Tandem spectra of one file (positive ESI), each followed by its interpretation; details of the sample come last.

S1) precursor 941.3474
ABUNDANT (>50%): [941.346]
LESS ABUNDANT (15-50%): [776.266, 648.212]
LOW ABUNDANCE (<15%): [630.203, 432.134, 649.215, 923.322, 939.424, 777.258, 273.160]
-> Formula: undetermined. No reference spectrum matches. Retention 3.1 min.

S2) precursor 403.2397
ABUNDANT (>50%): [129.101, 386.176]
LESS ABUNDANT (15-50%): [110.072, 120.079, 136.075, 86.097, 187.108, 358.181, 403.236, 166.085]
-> Precursor loses C2H7N to 358.181. Formula: undetermined. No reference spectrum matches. Retention 3.0 min.

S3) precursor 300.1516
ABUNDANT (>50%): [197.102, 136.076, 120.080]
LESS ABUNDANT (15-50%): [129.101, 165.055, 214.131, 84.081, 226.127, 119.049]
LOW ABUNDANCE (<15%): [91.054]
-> Small ions: 120.080 C8H10N+, 91.054 C7H7+, 84.081 C5H10N+. Formula: undetermined. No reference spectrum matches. Retention 3.1 min.

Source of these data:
Organism: Homo sapiens
Acquired on: maXis
Run details: extract: ethyl acetate and methanol; method: Bruker maXis Impact II, C18 reversed-phase LC-MS/MS; clinical group: cystic fibrosis; material: sputum
Dataset: Longitudinal CF Sputum Samples
MassIVE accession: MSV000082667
